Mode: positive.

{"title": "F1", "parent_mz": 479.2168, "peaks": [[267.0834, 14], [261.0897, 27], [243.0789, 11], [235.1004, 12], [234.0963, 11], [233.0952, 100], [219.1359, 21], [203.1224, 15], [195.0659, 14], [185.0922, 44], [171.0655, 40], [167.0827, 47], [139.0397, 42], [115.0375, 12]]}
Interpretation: No annotation. RT = 2.9 min

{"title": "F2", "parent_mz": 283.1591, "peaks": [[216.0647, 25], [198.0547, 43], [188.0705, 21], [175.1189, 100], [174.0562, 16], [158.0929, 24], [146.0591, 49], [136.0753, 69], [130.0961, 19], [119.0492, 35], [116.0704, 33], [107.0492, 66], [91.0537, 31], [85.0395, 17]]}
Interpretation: By mass alone: 130.0961 C5H12N3O+, 116.0704 C5H10NO2+, 85.0395 C3H5N2O+. RT = 3.5 min

{"title": "F3", "parent_mz": 482.1863, "peaks": [[261.0953, 13, "C11H17O7+"], [249.0746, 9, "C13H13O5+"], [233.0968, 9, "C17H13O+"], [207.0652, 10, "C11H11O4+"], [185.0905, 9], [183.0641, 11, "C9H11O4+"], [171.0659, 100, "C8H11O4+"], [167.0814, 13], [162.0738, 9], [139.0389, 48, "C7H7O3+"], [133.0480, 8], [115.0372, 15], [111.0442, 14, "C6H7O2+"], [81.0321, 8, "C5H5O+"]]}
Interpretation: Ion C19H32NO13+, likely [M+NH4]+ of C19H28O13; structure open. This ion alone may not settle the call. RT = 3.0 min

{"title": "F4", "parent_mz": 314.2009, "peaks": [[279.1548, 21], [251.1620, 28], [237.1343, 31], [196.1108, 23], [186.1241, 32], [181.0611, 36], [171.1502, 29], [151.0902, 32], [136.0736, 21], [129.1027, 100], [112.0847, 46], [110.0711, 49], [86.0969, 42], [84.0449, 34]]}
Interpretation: By mass alone: 171.1502 C9H19N2O+, 86.0969 C5H12N+, 84.0449 C4H6NO+. Often a marker: 86.0969 (leucine or isoleucine immonium), 84.0449 (glutamate or glutamine fragment); isomers are possible. RT = 3.8 min

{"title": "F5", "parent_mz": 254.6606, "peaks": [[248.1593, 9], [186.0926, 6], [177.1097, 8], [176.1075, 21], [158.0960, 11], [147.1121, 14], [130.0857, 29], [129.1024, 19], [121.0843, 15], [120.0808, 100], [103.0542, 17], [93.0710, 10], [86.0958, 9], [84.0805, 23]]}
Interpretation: No annotation. RT = 3.1 min

{"title": "F6", "parent_mz": 336.1559, "peaks": [[288.2025, 6], [245.1064, 5], [244.0933, 5, "C9H14N3O5+ (loss of C7H8)"], [201.1023, 6, "C12H13N2O+"], [193.0960, 20, "C10H13N2O2+"], [187.0812, 5], [181.0629, 5], [178.0857, 7, "C10H12NO2+"], [137.0775, 13], [136.0751, 100, "C8H10NO+"], [120.0780, 5], [119.0485, 8, "C8H7O+"], [116.0706, 21, "C5H10NO2+"], [91.0550, 6, "C7H7+"]]}
Interpretation: Ion C16H22N3O5+, likely [M+H]+ of C16H21N3O5; structure open. A better scan would help confirm this. RT = 3.2 min.
Structure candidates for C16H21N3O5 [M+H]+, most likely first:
Gly-Tyr-Pro, NCC(=O)NC(Cc1ccc(O)cc1)C(=O)N1CCCC1C(=O)O, p=0.38
Tyr-Gly-Pro, NC(Cc1ccc(O)cc1)C(=O)NCC(=O)N1CCCC1C(=O)O, p=0.04
not listed, p=0.58

{"title": "F7", "parent_mz": 336.1550, "peaks": [[245.1343, 9], [232.1185, 5, "C10H18NO5+"], [203.0797, 8, "C11H11N2O2+"], [194.1050, 6], [193.0961, 44, "C10H13N2O2+"], [176.0862, 6], [166.0912, 5], [137.0782, 24], [136.0762, 100, "C8H10NO+"], [129.1010, 10], [119.0502, 7, "C8H7O+"], [117.0719, 7], [116.0702, 34, "C5H10NO2+"], [111.0935, 9]]}
Interpretation: Ion C16H22N3O5+, likely [M+H]+ of C16H21N3O5; structure open. RT = 2.8 min.
Structure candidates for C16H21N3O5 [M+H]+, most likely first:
Gly-Tyr-Pro, NCC(=O)NC(Cc1ccc(O)cc1)C(=O)N1CCCC1C(=O)O, p=0.17
Tyr-Gly-Pro, NC(Cc1ccc(O)cc1)C(=O)NCC(=O)N1CCCC1C(=O)O, p=0.07
not listed, p=0.76

{"title": "F8", "parent_mz": 336.1554, "peaks": [[247.9850, 5], [237.1317, 5], [230.8994, 5], [193.0981, 30, "C10H13N2O2+"], [181.0603, 5, "C8H9N2O3+"], [150.0874, 5, "C4H12N3O3+"], [138.0752, 7, "C4H12NO4+"], [136.0760, 100, "C8H10NO+"], [119.0485, 8, "C8H7O+"], [117.0741, 6], [116.0701, 39, "C5H10NO2+"], [111.1171, 5, "C8H15+"], [105.0687, 7, "C8H9+"], [85.0838, 5]]}
Interpretation: Ion C16H22N3O5+, likely [M+H]+ of C16H21N3O5; structure open. A better scan would help confirm this. RT = 2.9 min.
Structure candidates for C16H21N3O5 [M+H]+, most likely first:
Gly-Tyr-Pro, NCC(=O)NC(Cc1ccc(O)cc1)C(=O)N1CCCC1C(=O)O, p=0.38
Tyr-Gly-Pro, NC(Cc1ccc(O)cc1)C(=O)NCC(=O)N1CCCC1C(=O)O, p=0.04
not listed, p=0.58

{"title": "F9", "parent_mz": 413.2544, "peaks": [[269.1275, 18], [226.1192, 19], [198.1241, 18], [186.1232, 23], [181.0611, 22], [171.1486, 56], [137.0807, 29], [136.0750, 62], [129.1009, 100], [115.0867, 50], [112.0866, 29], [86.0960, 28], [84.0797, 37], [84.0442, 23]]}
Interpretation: By mass alone: 115.0867 C5H11N2O+, 86.0960 C5H12N+, 84.0797 C5H10N+, 84.0442 C4H6NO+. Often a marker: 86.0960 (leucine or isoleucine immonium), 84.0797 (lysine or pipecolate immonium), 84.0442 (glutamate or glutamine fragment); isomers are possible. RT = 3.4 min

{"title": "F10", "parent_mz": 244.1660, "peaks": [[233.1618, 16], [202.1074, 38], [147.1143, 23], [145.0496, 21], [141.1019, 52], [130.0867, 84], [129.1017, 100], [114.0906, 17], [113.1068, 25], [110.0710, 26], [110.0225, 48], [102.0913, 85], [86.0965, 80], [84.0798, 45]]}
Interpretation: By mass alone: 113.1068 C6H13N2+, 86.0965 C5H12N+, 84.0798 C5H10N+. Often a marker: 86.0965 (leucine or isoleucine immonium), 84.0798 (lysine or pipecolate immonium); isomers are possible. Formula candidates: C11H22N3O3+ (score 0.25, explains 77%). RT = 3.5 min

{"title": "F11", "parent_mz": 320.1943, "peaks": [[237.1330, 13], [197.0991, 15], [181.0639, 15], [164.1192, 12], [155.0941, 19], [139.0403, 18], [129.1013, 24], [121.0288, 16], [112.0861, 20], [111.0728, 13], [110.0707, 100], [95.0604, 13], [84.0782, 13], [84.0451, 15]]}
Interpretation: By mass alone: 95.0604 C5H7N2+, 84.0451 C4H6NO+. RT = 3.4 min

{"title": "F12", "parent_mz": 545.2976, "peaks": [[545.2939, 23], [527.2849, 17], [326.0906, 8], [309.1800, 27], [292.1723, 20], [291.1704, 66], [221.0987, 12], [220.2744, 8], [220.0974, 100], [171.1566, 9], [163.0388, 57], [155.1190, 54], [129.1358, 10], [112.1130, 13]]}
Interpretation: Precursor loses H2O to 527.2849. By mass alone: 155.1190 C8H15N2O+, 112.1130 C7H14N+. Formula candidates: C28H41N4O7+ (score 0.12, explains 86%). RT = 3.1 min

{"title": "F13", "parent_mz": 527.2861, "peaks": [[527.2855, 12, "C28H39N4O6+ (precursor)"], [292.1726, 13], [291.1707, 67, "C16H23N2O3+"], [221.1001, 11], [220.0972, 100, "C12H14NO3+"], [164.0418, 3], [163.0392, 32, "C9H7O3+"], [129.1381, 8, "C7H17N2+"], [112.1117, 3]]}
Interpretation: Tentatively O=C(C=Cc1ccc(O)c(O)c1)NCCCNCCCCNCCCNC(=O)C=Cc1ccc(O)c(O)c1 (C28H38N4O6, [M+H]+). RT = 4.0 min.
Structure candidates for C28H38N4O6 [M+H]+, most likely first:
O=C(C=Cc1ccc(O)c(O)c1)NCCCNCCCCNCCCNC(=O)C=Cc1ccc(O)c(O)c1, p=0.64
NCCCNCCCCN(CCCNC(=O)C=Cc1ccc(O)c(O)c1)C(=O)C=Cc1ccc(O)c(O)c1, p=0.04
NCCCN(CCCCN(CCCN)C(=O)C=Cc1ccc(O)c(O)c1)C(=O)C=Cc1ccc(O)c(O)c1, p=0.04
not listed, p=0.28

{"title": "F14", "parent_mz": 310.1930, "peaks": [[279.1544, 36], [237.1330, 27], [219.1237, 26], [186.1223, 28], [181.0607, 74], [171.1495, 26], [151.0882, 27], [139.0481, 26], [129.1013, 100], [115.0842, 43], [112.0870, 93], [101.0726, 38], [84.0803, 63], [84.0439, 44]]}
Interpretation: By mass alone: 84.0803 C5H10N+. Often a marker: 84.0803 (lysine or pipecolate immonium); isomers are possible. RT = 3.5 min

{"title": "F15", "parent_mz": 206.0455, "peaks": [[190.1196, 11], [178.0486, 81, "C9H8NO3+ (loss of CO)"], [160.0395, 100, "C9H6NO2+ (loss of CH2O2)"], [150.0532, 10], [142.0615, 11], [133.0452, 10], [132.0855, 11], [132.0443, 38, "C8H6NO+ (loss of C2H2O3)"], [117.0547, 11], [105.0347, 10, "C7H5O+"], [104.0491, 12, "C7H6N+"], [92.0594, 9], [91.0523, 15], [77.0355, 12]]}
Interpretation: Ion C10H8NO4+, likely [M+H]+ of C10H7NO4; structure open. RT = 2.1 min.
Structure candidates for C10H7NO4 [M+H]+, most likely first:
6-hydroxykynurenic acid, O=C(O)c1cc(=O)c2cc(O)ccc2[nH]1, p=0.23
xanthurenic acid, O=C(O)c1cc(O)c2cccc(O)c2n1, p=0.04
not listed, p=0.73

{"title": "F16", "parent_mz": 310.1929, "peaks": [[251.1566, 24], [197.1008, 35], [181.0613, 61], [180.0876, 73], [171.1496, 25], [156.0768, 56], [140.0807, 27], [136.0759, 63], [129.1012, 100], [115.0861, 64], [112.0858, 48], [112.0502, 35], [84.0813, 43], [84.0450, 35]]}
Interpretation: By mass alone: 115.0861 C5H11N2O+, 84.0813 C5H10N+, 84.0450 C4H6NO+. Often a marker: 84.0813 (lysine or pipecolate immonium), 84.0450 (glutamate or glutamine fragment); isomers are possible. RT = 3.4 min

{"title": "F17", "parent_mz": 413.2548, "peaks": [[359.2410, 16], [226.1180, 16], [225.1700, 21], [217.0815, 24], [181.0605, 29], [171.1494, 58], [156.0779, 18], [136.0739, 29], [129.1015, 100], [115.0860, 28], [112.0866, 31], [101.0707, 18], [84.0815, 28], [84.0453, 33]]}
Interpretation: By mass alone: 115.0860 C5H11N2O+, 101.0707 C4H9N2O+, 84.0815 C5H10N+, 84.0453 C4H6NO+. Often a marker: 84.0815 (lysine or pipecolate immonium), 84.0453 (glutamate or glutamine fragment); isomers are possible. RT = 3.4 min

{"title": "F18", "parent_mz": 251.1399, "peaks": [[164.0421, 8], [163.0397, 100, "C9H7O3+ caffeoyl acylium"], [146.0315, 3], [145.0287, 25], [136.0476, 3], [135.0444, 33, "C8H7O2+ (*C=Cc1ccc(O)c(O)c1)"], [117.0336, 20, "C8H5O+"], [107.0489, 2], [89.0390, 7, "C7H5+"]]}
Interpretation: [M+H]+ of C13H18N2O3, probably Caffeoyl putrescin, NCCCCNC(=O)C=Cc1ccc(O)c(O)c1. RT = 2.1 min.
Structure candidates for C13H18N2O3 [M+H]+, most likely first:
Caffeoyl putrescin, NCCCCNC(=O)C=Cc1ccc(O)c(O)c1, p=0.88
not listed, p=0.12

{"title": "F19", "parent_mz": 251.1398, "peaks": [[164.0426, 9], [163.0395, 100, "C9H7O3+ caffeoyl acylium"], [146.0316, 2], [145.0292, 23], [136.0474, 3], [135.0440, 33, "C8H7O2+ (*C=Cc1ccc(O)c(O)c1)"], [117.0337, 19, "C8H5O+"], [107.0492, 3], [89.0390, 5, "C7H5+"]]}
Interpretation: [M+H]+ of C13H18N2O3, probably Caffeoyl putrescin, NCCCCNC(=O)C=Cc1ccc(O)c(O)c1. Likely class: Cinnamic acids and derivatives. RT = 2.1 min.
Structure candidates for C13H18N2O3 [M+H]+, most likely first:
Caffeoyl putrescin, NCCCCNC(=O)C=Cc1ccc(O)c(O)c1, p=0.88
not listed, p=0.12

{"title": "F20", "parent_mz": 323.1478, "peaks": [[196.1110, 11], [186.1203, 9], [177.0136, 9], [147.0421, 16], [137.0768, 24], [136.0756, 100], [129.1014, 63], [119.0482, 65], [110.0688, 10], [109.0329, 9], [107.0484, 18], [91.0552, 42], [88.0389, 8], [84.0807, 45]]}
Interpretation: By mass alone: 91.0552 C7H7+, 88.0389 C3H6NO2+, 84.0807 C5H10N+. Often a marker: 91.0552 (benzyl or tropylium), 84.0807 (lysine or pipecolate immonium); isomers are possible. RT = 3.2 min

{"title": "F21", "parent_mz": 336.1558, "peaks": [[194.1081, 8], [193.0953, 30], [183.1019, 4, "C10H15O3+"], [168.9826, 4], [165.0546, 5, "C9H9O3+"], [143.0894, 6], [137.0792, 7], [136.0752, 100, "C8H10NO+"], [133.0653, 4, "C9H9O+"], [119.0498, 10, "C8H7O+"], [118.0650, 6, "C8H8N+"], [117.0775, 6], [116.0695, 24, "C5H10NO2+"], [85.0617, 5]]}
Interpretation: Ion C16H22N3O5+, likely [M+H]+ of C16H21N3O5; structure open. A better scan would help confirm this. RT = 2.8 min.
Structure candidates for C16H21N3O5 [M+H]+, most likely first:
Gly-Tyr-Pro, NCC(=O)NC(Cc1ccc(O)cc1)C(=O)N1CCCC1C(=O)O, p=0.12
Tyr-Gly-Pro, NC(Cc1ccc(O)cc1)C(=O)NCC(=O)N1CCCC1C(=O)O, p=0.05
not listed, p=0.83

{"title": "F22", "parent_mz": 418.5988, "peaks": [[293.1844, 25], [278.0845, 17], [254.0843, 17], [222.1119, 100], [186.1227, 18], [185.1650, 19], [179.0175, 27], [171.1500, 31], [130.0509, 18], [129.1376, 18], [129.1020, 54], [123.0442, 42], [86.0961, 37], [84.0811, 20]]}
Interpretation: By mass alone: 129.1376 C7H17N2+, 86.0961 C5H12N+, 84.0811 C5H10N+. Often a marker: 86.0961 (leucine or isoleucine immonium), 84.0811 (lysine or pipecolate immonium); isomers are possible. RT = 3.8 min

{"title": "F23", "parent_mz": 367.2707, "peaks": [[293.1855, 48, "C16H25N2O3+ (loss of C3H10N2)"], [223.1134, 37], [222.1131, 100, "C12H16NO3+"], [220.1008, 30], [183.1203, 21], [165.0554, 28, "C9H9O3+"], [155.1183, 27, "C8H15N2O+"], [130.1186, 28], [129.1020, 29], [124.0468, 22], [120.0808, 28], [115.0861, 23, "C5H11N2O+"], [112.1114, 48, "C7H14N+"], [110.0704, 26, "C5H8N3+"]]}
Interpretation: Ion formula probably C19H35N4O3+. A better scan would help confirm this. RT = 3.8 min.
Structure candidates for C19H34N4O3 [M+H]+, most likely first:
NCCCNCCCCNCCCNC(=O)CCc1ccc(O)c(O)c1, p=0.24
not listed, p=0.76

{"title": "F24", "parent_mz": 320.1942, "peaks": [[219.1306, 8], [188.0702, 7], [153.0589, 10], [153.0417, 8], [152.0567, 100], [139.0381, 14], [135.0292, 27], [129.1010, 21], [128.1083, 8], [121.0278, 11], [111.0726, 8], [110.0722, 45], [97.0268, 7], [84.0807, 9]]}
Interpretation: By mass alone: 128.1083 C7H14NO+, 84.0807 C5H10N+. RT = 3.4 min

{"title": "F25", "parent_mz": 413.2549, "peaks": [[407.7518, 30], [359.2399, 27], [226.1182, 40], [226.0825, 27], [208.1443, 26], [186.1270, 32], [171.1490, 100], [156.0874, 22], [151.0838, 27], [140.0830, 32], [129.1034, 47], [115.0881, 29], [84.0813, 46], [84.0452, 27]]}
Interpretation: By mass alone: 84.0813 C5H10N+, 84.0452 C4H6NO+. Often a marker: 84.0813 (lysine or pipecolate immonium), 84.0452 (glutamate or glutamine fragment); isomers are possible. RT = 3.4 min

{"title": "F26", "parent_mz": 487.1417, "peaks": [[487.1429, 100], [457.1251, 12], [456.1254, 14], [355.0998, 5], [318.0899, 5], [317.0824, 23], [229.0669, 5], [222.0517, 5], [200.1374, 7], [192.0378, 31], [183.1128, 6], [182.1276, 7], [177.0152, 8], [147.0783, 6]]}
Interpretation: Precursor loses C5H8O4 to 355.0998. RT = 2.9 min

{"title": "F27", "parent_mz": 531.3188, "peaks": [[531.3182, 38, "C28H43N4O6+ (precursor)"], [294.1891, 12], [293.1868, 75, "C16H25N2O3+ (*CCCCNCCCNC(=O)CCc1ccc(O)c(O)c1)"], [223.1159, 11], [222.1135, 100, "C12H16NO3+ (*CCCNC(=O)CCc1ccc(O)c(O)c1)"], [165.0547, 6, "C9H9O3+ (*C(=O)CCc1ccc(O)c(O)c1)"], [123.0438, 3]]}
Interpretation: [M+H]+ of C28H42N4O6, probably Kukoamine A, O=C(CCc1ccc(O)c(O)c1)NCCCNCCCCNCCCNC(=O)CCc1ccc(O)c(O)c1. RT = 3.7 min.
Structure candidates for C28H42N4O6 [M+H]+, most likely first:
Kukoamine A, O=C(CCc1ccc(O)c(O)c1)NCCCNCCCCNCCCNC(=O)CCc1ccc(O)c(O)c1, p=0.80
Kukoamine B, NCCCN(CCCCNCCCNC(=O)CCc1ccc(O)c(O)c1)C(=O)CCc1ccc(O)c(O)c1, p=0.14
not listed, p=0.06

{"title": "F28", "parent_mz": 373.2810, "peaks": [[373.2800, 16, "C18H37N4O4+ (precursor)"], [260.1981, 7], [245.1833, 11], [242.1855, 20, "C12H24N3O2+"], [225.1600, 9, "C12H21N2O2+"], [224.1759, 16, "C12H22N3O+"], [214.1905, 12, "C11H24N3O+"], [197.1655, 42, "C11H21N2O+"], [173.1279, 12, "C8H17N2O2+"], [173.0562, 8, "C6H9N2O4+"], [152.1420, 7, "C10H18N+"], [129.1018, 100], [86.0964, 11, "C5H12N+"], [84.0805, 46, "C5H10N+"]]}
Interpretation: Tentatively Leu-Lys-Leu, CC(C)CC(N)C(=O)NC(CCCCN)C(=O)NC(CC(C)C)C(=O)O or a related isomer (C18H36N4O4, [M+H]+). RT = 3.6 min

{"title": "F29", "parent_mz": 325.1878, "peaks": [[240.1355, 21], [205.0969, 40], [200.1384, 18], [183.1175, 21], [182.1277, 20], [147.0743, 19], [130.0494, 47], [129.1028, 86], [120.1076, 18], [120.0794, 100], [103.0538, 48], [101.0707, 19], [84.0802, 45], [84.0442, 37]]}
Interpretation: By mass alone: 101.0707 C4H9N2O+, 84.0802 C5H10N+, 84.0442 C4H6NO+. Often a marker: 84.0802 (lysine or pipecolate immonium), 84.0442 (glutamate or glutamine fragment); isomers are possible. Formula candidates: C15H25N4O4+ (score 0.13, explains 81%). RT = 2.1 min

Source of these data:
Organism: Solanum tuberosum
Acquired on: maXis Impact
Material: potato tuber
Flesh color: White
Treatment: Baked
Strain: Atlantic
Method: C18 reversed-phase, positive polarity, maXis Impact
Study: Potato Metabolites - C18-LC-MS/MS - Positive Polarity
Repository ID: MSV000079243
